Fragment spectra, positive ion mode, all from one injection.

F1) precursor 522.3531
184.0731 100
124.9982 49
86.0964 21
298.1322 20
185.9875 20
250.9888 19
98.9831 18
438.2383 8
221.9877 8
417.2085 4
The ion is C26H53NO7P+. Retention time: 154 s.

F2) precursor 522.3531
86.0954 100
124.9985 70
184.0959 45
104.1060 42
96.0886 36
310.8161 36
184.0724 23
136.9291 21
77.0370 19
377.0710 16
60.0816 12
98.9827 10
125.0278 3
Ion formula probably C26H53NO7P+. Estimated probability 0.79. Retention time: 155 s.
Peak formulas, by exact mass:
184.0959 C9H14NO3+
184.0724 C5H15NO4P+
104.1060 C5H14NO+
86.0954 C5H12N+
60.0816 C3H10N+

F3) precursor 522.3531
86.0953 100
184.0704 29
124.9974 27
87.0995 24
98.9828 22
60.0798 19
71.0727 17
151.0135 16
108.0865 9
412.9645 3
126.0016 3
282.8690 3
The ion is C26H53NO7P+. A better scan would help confirm this. Retention time: 155 s.

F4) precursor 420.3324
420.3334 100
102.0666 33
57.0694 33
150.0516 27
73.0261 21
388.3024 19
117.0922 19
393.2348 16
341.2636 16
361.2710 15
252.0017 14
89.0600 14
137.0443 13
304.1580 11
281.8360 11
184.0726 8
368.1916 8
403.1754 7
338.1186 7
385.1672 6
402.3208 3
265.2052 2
Ion formula probably C22H46NO6+. A better scan would help confirm this. Retention time: 155 s.

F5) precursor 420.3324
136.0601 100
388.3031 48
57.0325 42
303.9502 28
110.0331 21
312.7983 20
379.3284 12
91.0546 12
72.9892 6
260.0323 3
Ion formula probably C22H46NO6+. Estimated probability 0.73. Retention time: 155 s.
Peak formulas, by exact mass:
91.0546 C7H7+
57.0325 C3H5O+

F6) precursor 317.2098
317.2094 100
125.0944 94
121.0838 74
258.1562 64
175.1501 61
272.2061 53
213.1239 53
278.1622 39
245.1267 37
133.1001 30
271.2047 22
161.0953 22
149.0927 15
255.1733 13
The ion is C20H29O3+. A better scan would help confirm this. Much of the strong signal is not assigned to this ion. Retention time: 156 s.

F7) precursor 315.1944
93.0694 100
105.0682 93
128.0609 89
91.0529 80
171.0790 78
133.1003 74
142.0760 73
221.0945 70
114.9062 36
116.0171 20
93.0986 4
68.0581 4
Ion formula probably C20H27O3+. A better scan would help confirm this. Retention time: 156 s.

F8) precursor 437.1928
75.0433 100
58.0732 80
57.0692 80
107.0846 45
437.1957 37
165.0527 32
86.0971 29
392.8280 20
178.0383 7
Small ions: 107.0846 C8H11+, 86.0971 C5H12N+, 75.0433 C3H7O2+, 57.0692 C4H9+. Retention time: 158 s.

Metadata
Source: Tunicata
Mass spectrometer: 6545 Q-TOF LC/MS
Study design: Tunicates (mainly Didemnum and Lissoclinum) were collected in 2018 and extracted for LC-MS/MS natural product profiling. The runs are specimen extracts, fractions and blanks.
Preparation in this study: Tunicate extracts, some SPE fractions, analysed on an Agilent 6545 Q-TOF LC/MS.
Method: Agilent 6545 Q-TOF LC/MS
Material: tunicate
Dataset: South African Tunicate 2018 collection in Algoa Bay
